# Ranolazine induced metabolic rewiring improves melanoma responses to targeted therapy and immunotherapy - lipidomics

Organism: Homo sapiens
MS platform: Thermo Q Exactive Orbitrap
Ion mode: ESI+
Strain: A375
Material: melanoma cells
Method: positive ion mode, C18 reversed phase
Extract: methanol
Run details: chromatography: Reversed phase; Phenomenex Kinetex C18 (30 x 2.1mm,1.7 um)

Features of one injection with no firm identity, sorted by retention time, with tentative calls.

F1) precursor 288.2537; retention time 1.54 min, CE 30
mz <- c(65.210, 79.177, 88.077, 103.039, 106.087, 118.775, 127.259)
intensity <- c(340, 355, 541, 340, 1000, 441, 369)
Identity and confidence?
Tentatively Lauryl diethanolamide, CCCCCCCCCCCC(=O)N(CCO)CCO or a related isomer (C16H33NO3, [M+H]+).
Candidates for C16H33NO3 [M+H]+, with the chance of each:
  Lauryl diethanolamide, CCCCCCCCCCCC(=O)N(CCO)CCO (0.69)
  something else (0.31)
Peak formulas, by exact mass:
  m/z 88.077 C4H10NO+
  m/z 103.039 C4H7O3+ (loss of C12H27N)
  m/z 106.087 C4H12NO2+ (loss of C12H22O)

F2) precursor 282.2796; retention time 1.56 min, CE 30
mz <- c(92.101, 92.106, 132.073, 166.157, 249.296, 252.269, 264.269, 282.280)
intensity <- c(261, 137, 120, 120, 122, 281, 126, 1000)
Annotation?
The ion is C18H36NO+.

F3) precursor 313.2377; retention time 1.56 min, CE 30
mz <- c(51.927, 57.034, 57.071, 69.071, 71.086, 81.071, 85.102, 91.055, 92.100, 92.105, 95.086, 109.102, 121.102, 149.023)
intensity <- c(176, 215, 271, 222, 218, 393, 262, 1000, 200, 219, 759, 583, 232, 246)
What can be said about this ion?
Best ion formula, uncertain: C18H33O4+. The spectrum may be mixed.
Peak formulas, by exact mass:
  m/z 57.034 C3H5O+
  m/z 57.071 C4H9+
  m/z 69.071 C5H9+
  m/z 71.086 C5H11+
  m/z 81.071 C6H9+
  m/z 85.102 C6H13+
  m/z 91.055 C7H7+
  m/z 95.086 C7H11+
  m/z 109.102 C8H13+
  m/z 121.102 C9H13+ (loss of C9H20O4)

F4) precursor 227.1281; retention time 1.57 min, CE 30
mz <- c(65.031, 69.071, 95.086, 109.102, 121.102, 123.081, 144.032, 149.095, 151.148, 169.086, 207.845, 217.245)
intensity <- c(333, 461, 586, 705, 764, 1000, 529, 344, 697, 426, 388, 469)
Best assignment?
Best ion formula, uncertain: C12H19O4+. The spectrum may be mixed.
Peak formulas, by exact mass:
  m/z 69.071 C5H9+ (loss of C7H10O4)
  m/z 95.086 C7H11+ (loss of C5H8O4)
  m/z 109.102 C8H13+ (loss of C4H6O4)
  m/z 121.102 C9H13+ (loss of C3H6O4)
  m/z 123.081 C8H11O+ (loss of C4H8O3)

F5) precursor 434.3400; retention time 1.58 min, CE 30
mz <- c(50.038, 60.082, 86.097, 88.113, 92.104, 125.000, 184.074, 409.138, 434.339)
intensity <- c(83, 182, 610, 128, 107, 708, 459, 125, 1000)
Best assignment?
Likely formula C23H48NO4P ([M+H]+, ion C23H49NO4P+). Likely class: Organonitrogen compounds.
Candidates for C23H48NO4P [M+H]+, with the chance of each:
  oleylphosphocholine, CCCCCCCCC=CCCCCCCCCOP(=O)([O-])OCC[N+](C)(C)C (0.30)
  something else (0.70)
Peak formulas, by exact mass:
  m/z 60.082 C3H10N+
  m/z 86.097 C5H12N+
  m/z 88.113 C5H14N+
  m/z 125.000 C2H6O4P+
  m/z 184.074 C5H15NO4P+
  m/z 434.339 precursor

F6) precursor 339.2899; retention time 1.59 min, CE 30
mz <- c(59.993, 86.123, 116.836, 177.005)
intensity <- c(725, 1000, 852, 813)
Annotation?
The ion is C21H39O3+. This scan alone may not settle the call. Some main peaks are unassigned, so the spectrum may be mixed.

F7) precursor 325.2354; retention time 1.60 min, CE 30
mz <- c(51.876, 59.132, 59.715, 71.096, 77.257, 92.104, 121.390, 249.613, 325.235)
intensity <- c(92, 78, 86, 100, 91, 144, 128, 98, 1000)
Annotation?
The ion is C17H34NaO4+. Another ion of the same compound would help confirm this.

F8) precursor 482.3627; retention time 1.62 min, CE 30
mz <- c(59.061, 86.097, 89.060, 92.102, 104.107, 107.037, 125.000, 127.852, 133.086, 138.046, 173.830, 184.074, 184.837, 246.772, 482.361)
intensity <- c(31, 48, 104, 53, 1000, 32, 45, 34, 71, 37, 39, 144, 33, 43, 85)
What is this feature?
Probably LPC O-16:0, C24H52NO6P, as [M+H]+.
Peak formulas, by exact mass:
  m/z 86.097 C5H12N+
  m/z 104.107 C5H14NO+
  m/z 125.000 C2H6O4P+
  m/z 184.074 C5H15NO4P+
  m/z 482.361 precursor

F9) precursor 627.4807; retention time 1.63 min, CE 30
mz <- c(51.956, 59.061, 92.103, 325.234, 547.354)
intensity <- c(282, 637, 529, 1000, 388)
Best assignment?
Best ion formula, uncertain: C34H68NaO8+. Another ion of the same compound would help confirm this. Some main peaks are unassigned, so the spectrum may be mixed.

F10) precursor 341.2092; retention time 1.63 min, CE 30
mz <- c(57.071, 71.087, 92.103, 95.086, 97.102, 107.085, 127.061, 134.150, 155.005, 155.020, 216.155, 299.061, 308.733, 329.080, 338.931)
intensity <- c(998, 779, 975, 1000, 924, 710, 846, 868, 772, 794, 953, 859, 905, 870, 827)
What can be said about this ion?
The ion is C17H34KO4+. Another ion of the same compound would help confirm this. Some main peaks are unassigned, so the spectrum may be mixed. The spectrum may be mixed.

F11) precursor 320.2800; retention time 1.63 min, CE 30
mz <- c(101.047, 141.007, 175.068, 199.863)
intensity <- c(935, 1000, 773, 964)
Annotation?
The ion is C17H38NO4+. Another ion of the same compound would help confirm this. Some main peaks are unassigned, so the spectrum may be mixed.

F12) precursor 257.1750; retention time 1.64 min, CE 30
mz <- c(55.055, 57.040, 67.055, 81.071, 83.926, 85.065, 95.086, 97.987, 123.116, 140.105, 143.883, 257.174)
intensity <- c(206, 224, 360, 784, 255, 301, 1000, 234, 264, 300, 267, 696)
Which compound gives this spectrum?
Candidate ion formulas, none certain: C14H25O4+, score 0.66. The first would be C14H24O4 as [M+H]+. Assuming C14H25O4+: fragment formulas: 95.086 C7H11+, 85.065 C5H9O+, 81.071 C6H9+, 67.055 C5H7+, 55.055 C4H7+.

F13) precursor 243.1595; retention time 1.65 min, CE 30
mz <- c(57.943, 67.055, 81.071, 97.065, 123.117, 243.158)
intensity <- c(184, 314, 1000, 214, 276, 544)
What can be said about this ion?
Candidate ion formulas, none certain: C13H23O4+, score 0.80. The first would be C13H22O4 as [M+H]+. Assuming C13H23O4+: main product ions: 123.117 C9H15+, 97.065 C6H9O+, 81.071 C6H9+, 67.055 C5H7+.

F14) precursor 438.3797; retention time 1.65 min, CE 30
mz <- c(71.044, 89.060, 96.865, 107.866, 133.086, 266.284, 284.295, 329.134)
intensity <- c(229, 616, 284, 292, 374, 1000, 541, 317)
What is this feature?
Best ion formula, uncertain: C23H52NO6+. This spectrum alone may not be enough to confirm it. Some main peaks are unassigned, so the spectrum may be mixed.

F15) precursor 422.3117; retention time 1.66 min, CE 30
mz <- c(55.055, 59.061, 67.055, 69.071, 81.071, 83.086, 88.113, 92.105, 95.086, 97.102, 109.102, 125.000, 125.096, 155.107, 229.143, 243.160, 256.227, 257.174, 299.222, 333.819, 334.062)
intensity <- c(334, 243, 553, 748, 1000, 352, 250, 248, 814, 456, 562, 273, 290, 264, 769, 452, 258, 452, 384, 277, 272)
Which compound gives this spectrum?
Candidate ion formulas, none certain: C22H40N5O3+, score 0.14. Fragments with one fitting formula: 109.102 C8H13+, 97.102 C7H13+, 95.086 C7H11+, 83.086 C6H11+, 81.071 C6H9+, 69.071 C5H9+, 67.055 C5H7+, 59.061 C2H7N2+, 55.055 C4H7+.

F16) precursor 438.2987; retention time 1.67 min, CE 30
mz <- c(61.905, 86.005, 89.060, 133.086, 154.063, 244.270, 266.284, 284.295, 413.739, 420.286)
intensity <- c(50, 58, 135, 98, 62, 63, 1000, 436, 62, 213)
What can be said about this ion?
The ion is C21H45NO6P+. This scan alone may not settle the call.

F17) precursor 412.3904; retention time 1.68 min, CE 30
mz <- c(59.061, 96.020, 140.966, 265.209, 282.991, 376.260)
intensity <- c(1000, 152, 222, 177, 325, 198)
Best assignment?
Fragments with one fitting formula: 96.020 C3H2N3O+, 59.061 C2H7N2+.

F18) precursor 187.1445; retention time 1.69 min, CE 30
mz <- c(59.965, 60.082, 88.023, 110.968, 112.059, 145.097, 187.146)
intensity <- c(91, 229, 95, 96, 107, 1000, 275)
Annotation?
Best ion formula, uncertain: C9H19N2O2+. This scan alone may not settle the call. The spectrum may be mixed.
Peak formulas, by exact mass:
  m/z 60.082 C3H10N+ (loss of C6H9NO2)
  m/z 145.097 C6H13N2O2+ (loss of C3H6)
  m/z 187.146 precursor

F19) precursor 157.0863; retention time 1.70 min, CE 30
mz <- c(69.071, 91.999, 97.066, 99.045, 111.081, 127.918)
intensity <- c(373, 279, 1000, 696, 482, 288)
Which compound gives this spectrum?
Likely formula C8H12O3 ([M+H]+, ion C8H13O3+). The spectrum may be mixed.
Candidates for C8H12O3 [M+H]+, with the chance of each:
  6-(2-oxopropyl)oxan-2-one, CC(=O)CC1CCCC(=O)O1 (0.13)
  octane-2,4,7-trione, CC(=O)CCC(=O)CC(C)=O (0.04)
  something else (0.83)
Peak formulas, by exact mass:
  m/z 69.071 C5H9+ (loss of C3H4O3)
  m/z 97.066 C6H9O+ (loss of C2H4O2)
  m/z 99.045 C5H7O2+ (loss of C3H6O)
  m/z 111.081 C7H11O+ (loss of CH2O2)

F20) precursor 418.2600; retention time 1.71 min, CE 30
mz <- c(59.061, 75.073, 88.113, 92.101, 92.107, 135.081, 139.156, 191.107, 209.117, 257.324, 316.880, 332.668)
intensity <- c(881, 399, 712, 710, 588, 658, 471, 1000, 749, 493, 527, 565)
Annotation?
Best ion formula, uncertain: C24H36NO5+. This spectrum alone may not be enough to confirm it. Some main peaks are unassigned, so the spectrum may be mixed. The spectrum may be mixed.

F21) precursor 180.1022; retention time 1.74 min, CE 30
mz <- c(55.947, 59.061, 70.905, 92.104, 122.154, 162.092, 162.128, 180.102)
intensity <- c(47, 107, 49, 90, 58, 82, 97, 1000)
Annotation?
Best ion formula, uncertain: C10H14NO2+.

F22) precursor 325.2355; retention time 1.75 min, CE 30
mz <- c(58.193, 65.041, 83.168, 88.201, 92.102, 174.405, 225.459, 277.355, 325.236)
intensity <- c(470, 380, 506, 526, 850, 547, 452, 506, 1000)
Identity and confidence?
The ion is C17H34NaO4+. Another ion of the same compound would help confirm this. Some main peaks are unassigned, so the spectrum may be mixed.
